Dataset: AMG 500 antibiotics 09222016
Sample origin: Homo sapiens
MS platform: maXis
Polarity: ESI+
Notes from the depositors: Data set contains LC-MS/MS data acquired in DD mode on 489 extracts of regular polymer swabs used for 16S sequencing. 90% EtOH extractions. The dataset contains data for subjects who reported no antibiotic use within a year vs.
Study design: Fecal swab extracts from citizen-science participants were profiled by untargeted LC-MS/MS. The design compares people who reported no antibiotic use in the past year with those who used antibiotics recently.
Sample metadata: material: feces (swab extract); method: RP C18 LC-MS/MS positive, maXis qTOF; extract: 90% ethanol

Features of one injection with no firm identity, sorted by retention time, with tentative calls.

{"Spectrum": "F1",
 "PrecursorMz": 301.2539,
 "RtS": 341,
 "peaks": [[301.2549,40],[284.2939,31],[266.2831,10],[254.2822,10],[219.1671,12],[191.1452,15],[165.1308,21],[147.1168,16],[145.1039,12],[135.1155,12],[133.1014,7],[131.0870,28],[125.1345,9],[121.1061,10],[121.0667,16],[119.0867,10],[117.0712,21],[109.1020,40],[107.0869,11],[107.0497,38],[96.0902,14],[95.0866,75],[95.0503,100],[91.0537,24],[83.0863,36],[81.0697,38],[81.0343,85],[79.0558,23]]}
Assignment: Tentative composition C21H33O+. Confidence 0.73.
Peak formulas, by exact mass: 79.0558 C6H7+; 81.0343 C5H5O+; 81.0697 C6H9+; 83.0863 C6H11+; 95.0503 C6H7O+; 95.0866 C7H11+; 107.0497 C7H7O+; 107.0869 C8H11+; 109.1020 C8H13+; 117.0712 C9H9+; 119.0867 C9H11+; 121.0667 C8H9O+; 131.0870 C10H11+; 133.1014 C10H13+; 147.1168 C11H15+; 191.1452 C13H19O+; 301.2549 precursor
Chance of each structure for C21H32O [M+H]+: Allylestrenol, C=CCC1(O)CCC2C3CCC4=CCCCC4C3CCC21C (0.10); not listed (0.90)

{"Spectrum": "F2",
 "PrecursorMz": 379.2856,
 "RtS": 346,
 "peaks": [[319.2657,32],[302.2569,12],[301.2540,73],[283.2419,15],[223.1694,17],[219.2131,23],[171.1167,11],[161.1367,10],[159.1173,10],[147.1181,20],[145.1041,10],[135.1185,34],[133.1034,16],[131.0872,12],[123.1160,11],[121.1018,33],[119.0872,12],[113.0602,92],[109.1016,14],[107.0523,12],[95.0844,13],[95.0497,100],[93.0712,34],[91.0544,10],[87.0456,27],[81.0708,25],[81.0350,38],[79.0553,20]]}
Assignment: [M+H]+ of C23H38O4; a weak lead is Persenone A, CCCCCC=CCC=CCCCCCC=CC(=O)CC(O)COC(C)=O or something close to it. Confidence 0.51.
Peak formulas, by exact mass: 79.0553 C6H7+; 81.0350 C5H5O+; 81.0708 C6H9+; 87.0456 C4H7O2+; 91.0544 C7H7+; 93.0712 C7H9+; 95.0497 C6H7O+; 109.1016 C8H13+; 113.0602 C6H9O2+; 119.0872 C9H11+; 121.1018 C9H13+; 131.0872 C10H11+; 135.1185 C10H15+; 147.1181 C11H15+; 159.1173 C12H15+; 219.2131 C16H27+; 223.1694 C14H23O2+; 301.2540 C21H33O+; 319.2657 C21H35O2+
Chance of each structure for C23H38O4 [M+H]+: Persenone A, CCCCCC=CCC=CCCCCCC=CC(=O)CC(O)COC(C)=O (0.51); not listed (0.49)

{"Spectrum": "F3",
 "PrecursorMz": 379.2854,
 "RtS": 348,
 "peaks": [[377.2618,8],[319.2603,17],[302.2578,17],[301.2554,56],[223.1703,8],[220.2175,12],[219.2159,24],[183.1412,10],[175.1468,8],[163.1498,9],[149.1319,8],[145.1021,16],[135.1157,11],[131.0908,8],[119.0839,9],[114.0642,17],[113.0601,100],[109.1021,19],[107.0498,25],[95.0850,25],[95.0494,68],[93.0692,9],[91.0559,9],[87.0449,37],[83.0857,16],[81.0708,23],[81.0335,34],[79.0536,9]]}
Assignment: [M+H]+ of C23H38O4; a weak lead is Persenone A, CCCCCC=CCC=CCCCCCC=CC(=O)CC(O)COC(C)=O or something close to it. Confidence 0.51.
Peak formulas, by exact mass: 81.0335 C5H5O+; 81.0708 C6H9+; 83.0857 C6H11+; 87.0449 C4H7O2+; 95.0494 C6H7O+; 107.0498 C7H7O+; 109.1021 C8H13+; 113.0601 C6H9O2+; 145.1021 C11H13+; 163.1498 C12H19+; 223.1703 C14H23O2+; 301.2554 C21H33O+
Chance of each structure for C23H38O4 [M+H]+: Persenone A, CCCCCC=CCC=CCCCCCC=CC(=O)CC(O)COC(C)=O (0.51); not listed (0.49)

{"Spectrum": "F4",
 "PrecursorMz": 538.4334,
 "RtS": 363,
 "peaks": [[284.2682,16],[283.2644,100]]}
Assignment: [M+NH4]+ of C28H56O8; probably CCCCCCCCCCCCCCCC(=O)OCCOCCOCCOCCOCCOCCO or a near isomer. Class: Fatty Acyls. Confidence 0.72.
Peak formulas, by exact mass: 283.2644 C18H35O2+
Chance of each structure for C28H56O8 [M+NH4]+: CCCCCCCCCCCCCCCC(=O)OCCOCCOCCOCCOCCOCCO (0.72); not listed (0.28)

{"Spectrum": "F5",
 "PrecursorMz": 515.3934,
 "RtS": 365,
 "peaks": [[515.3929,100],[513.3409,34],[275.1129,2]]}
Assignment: The ion is C27H56NaO7+. Another ion of the same compound would help confirm this.

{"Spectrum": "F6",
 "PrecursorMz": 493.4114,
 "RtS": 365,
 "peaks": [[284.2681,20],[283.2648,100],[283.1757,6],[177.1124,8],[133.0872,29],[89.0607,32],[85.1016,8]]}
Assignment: Ion C27H57O7+, likely [M+H]+ of C27H56O7; structure open. Much of the strong signal is not assigned to this ion.

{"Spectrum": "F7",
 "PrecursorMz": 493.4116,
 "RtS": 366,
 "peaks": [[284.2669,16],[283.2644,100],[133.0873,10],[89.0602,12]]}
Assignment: Tentative composition C27H57O7+. This scan alone may not settle the call. Much of the strong signal is not assigned to this ion.

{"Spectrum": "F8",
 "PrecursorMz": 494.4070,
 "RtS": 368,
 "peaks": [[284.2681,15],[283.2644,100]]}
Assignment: The ion is C26H56NO7+. Much of the strong signal is not assigned to this ion.

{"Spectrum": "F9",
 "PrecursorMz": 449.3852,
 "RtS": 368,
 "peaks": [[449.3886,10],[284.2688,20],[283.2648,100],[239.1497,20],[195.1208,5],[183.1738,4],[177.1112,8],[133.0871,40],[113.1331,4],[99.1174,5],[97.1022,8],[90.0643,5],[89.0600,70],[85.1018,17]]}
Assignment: The ion is C25H53O6+. Confidence 0.93.
Peak formulas, by exact mass: 85.1018 C6H13+; 97.1022 C7H13+; 99.1174 C7H15+; 113.1331 C8H17+; 239.1497 C10H23O6+; 449.3886 precursor

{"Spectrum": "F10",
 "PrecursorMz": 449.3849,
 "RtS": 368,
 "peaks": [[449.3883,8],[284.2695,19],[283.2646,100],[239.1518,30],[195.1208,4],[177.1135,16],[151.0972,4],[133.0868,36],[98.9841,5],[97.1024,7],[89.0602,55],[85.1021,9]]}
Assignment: The ion is C25H53O6+. Confidence 0.93.
Peak formulas, by exact mass: 85.1021 C6H13+; 97.1024 C7H13+; 151.0972 C6H15O4+; 239.1518 C10H23O6+; 449.3883 precursor

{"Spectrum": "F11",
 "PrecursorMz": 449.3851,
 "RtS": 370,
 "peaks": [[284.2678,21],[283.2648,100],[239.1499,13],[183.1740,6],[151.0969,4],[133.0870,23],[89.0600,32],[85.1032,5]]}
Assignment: Tentative composition C25H53O6+. This scan alone may not settle the call. Much of the strong signal is not assigned to this ion.

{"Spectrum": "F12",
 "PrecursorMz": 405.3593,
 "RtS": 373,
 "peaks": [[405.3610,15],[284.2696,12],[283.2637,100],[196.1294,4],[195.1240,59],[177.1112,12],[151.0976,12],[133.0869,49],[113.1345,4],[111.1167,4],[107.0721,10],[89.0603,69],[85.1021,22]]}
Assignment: Tentative composition C23H49O5+. Confidence 0.82.
Peak formulas, by exact mass: 85.1021 C6H13+; 107.0721 C4H11O3+; 111.1167 C8H15+; 151.0976 C6H15O4+; 195.1240 C8H19O5+; 405.3610 precursor

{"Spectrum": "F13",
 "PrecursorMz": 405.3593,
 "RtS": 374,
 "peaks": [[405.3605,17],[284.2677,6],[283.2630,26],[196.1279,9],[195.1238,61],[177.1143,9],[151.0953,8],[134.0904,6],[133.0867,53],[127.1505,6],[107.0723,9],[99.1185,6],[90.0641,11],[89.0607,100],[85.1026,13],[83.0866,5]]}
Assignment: [M+H]+ of C23H48O5; a weak lead is 2-[2-[2-(2-pentadecoxyethoxy)ethoxy]ethoxy]ethanol, CCCCCCCCCCCCCCCOCCOCCOCCOCCO or something close to it. Confidence 0.66.
Peak formulas, by exact mass: 83.0866 C6H11+; 85.1026 C6H13+; 99.1185 C7H15+; 195.1238 C8H19O5+; 405.3605 precursor
Chance of each structure for C23H48O5 [M+H]+: 2-[2-[2-(2-pentadecoxyethoxy)ethoxy]ethoxy]ethanol, CCCCCCCCCCCCCCCOCCOCCOCCOCCO (0.66); not listed (0.34)

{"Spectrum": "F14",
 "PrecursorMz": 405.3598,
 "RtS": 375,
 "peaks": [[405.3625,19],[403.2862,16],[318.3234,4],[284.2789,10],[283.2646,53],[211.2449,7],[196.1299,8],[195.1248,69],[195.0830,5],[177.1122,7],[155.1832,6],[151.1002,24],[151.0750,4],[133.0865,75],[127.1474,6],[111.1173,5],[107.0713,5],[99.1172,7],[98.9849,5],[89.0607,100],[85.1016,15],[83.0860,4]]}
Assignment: [M+H]+ of C23H48O5; a weak lead is 2-[2-[2-(2-pentadecoxyethoxy)ethoxy]ethoxy]ethanol, CCCCCCCCCCCCCCCOCCOCCOCCOCCO or something close to it. Class: Organooxygen compounds. Confidence 0.65.
Peak formulas, by exact mass: 83.0860 C6H11+; 85.1016 C6H13+; 99.1172 C7H15+; 107.0713 C4H11O3+; 111.1173 C8H15+; 195.1248 C8H19O5+; 211.2449 C15H31+; 405.3625 precursor
Chance of each structure for C23H48O5 [M+H]+: 2-[2-[2-(2-pentadecoxyethoxy)ethoxy]ethoxy]ethanol, CCCCCCCCCCCCCCCOCCOCCOCCOCCO (0.65); not listed (0.35)

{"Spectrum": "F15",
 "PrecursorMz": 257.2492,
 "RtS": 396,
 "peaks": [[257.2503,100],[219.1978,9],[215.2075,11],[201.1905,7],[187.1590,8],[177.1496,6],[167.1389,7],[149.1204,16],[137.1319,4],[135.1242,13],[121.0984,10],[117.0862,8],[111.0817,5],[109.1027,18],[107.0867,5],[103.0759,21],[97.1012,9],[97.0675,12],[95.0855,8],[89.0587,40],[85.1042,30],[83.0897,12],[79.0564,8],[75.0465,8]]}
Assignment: Ion C16H33O2+, likely [M+H]+ of C16H32O2; structure open.

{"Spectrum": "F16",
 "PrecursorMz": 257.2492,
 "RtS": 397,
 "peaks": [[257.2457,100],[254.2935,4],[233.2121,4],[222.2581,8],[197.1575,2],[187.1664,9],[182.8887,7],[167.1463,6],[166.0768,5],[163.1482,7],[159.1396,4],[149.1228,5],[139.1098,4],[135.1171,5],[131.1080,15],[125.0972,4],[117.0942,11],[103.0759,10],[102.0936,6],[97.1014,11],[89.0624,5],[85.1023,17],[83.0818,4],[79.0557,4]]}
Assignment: Fragments with one fitting formula: 159.1396 C9H19O2+, 131.1080 C7H15O2+, 97.1014 C7H13+, 85.1023 C6H13+.

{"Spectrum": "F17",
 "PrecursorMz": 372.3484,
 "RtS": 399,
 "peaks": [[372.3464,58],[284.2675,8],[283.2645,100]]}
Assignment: Tentative formulas, best first: C22H46NO3+ (score 0.69, explains 81%). Top candidate: [M+H]+ of C22H45NO3.

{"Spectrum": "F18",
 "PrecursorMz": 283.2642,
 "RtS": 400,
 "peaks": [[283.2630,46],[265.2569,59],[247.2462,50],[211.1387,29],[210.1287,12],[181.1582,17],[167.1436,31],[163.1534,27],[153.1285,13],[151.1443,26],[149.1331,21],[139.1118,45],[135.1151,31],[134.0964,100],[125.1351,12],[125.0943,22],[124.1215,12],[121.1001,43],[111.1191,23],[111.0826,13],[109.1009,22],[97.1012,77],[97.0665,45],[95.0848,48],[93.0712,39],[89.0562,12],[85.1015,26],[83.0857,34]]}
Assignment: The ion is C18H35O2+. This scan alone may not settle the call.

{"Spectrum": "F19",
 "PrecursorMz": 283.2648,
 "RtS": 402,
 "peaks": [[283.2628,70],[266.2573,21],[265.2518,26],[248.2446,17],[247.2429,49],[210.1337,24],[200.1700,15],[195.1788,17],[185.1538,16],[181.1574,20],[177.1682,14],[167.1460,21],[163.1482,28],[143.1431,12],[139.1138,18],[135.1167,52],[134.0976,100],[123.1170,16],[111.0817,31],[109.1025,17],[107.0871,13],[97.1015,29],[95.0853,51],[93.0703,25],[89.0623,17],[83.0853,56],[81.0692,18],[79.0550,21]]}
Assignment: Ion C18H35O2+, likely [M+H]+ of C18H34O2; structure open.
